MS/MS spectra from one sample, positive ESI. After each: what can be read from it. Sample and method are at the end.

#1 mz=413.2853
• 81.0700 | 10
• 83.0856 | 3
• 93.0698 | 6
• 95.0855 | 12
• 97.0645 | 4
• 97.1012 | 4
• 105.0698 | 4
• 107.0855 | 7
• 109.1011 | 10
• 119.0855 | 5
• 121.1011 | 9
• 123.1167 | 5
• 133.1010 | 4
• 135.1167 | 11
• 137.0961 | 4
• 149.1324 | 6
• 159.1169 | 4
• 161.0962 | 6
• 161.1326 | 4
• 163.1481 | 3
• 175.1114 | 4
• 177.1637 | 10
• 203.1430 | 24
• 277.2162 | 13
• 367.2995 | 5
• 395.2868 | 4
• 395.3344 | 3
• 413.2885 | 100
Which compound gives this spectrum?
Low-mass fragments fit 163.1481 C12H19+, 161.1326 C12H17+, 159.1169 C12H15+, 149.1324 C11H17+, 137.0961 C9H13O+, 135.1167 C10H15+, 133.1010 C10H13+, 123.1167 C9H15+, 119.0855 C9H11+, 109.1011 C8H13+, 107.0855 C8H11+, 105.0698 C8H9+, 97.1012 C7H13+, 97.0645 C6H9O+, 95.0855 C7H11+, 93.0698 C7H9+, 83.0856 C6H11+, 81.0700 C6H9+. Tentative formulas, best first: C18H41N2O8+, score 0.11. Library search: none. Retention 7.4 min.

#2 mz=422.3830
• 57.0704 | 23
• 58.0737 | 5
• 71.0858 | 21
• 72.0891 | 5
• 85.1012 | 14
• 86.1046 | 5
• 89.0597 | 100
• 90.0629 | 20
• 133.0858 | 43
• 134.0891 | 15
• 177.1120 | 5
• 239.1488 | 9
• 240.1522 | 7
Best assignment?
Tentatively 2-[2-[2-(2-pentadecoxyethoxy)ethoxy]ethoxy]ethanol, CCCCCCCCCCCCCCCOCCOCCOCCOCCO or a related isomer (C23H48O5, [M+NH4]+). Class: Organooxygen compounds. Retention 7.4 min.
Possible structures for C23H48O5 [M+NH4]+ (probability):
2-[2-[2-(2-pentadecoxyethoxy)ethoxy]ethoxy]ethanol, CCCCCCCCCCCCCCCOCCOCCOCCOCCO (60%)
not listed (40%)
Peaks:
85.1012 C6H13+
71.0858 C5H11+
57.0704 C4H9+

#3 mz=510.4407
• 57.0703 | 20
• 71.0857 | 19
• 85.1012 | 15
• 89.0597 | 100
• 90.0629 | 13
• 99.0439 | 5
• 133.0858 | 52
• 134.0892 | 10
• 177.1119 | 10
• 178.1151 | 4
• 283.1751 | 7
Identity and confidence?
Low-mass fragments fit 133.0858 C6H13O3+, 89.0597 C4H9O2+, 85.1012 C6H13+, 71.0857 C5H11+, 57.0703 C4H9+. Formula: undetermined. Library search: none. Retention 7.4 min.

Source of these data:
Source given for the study: environmental samples
Mass spectrometer: Q Exactive
Preparation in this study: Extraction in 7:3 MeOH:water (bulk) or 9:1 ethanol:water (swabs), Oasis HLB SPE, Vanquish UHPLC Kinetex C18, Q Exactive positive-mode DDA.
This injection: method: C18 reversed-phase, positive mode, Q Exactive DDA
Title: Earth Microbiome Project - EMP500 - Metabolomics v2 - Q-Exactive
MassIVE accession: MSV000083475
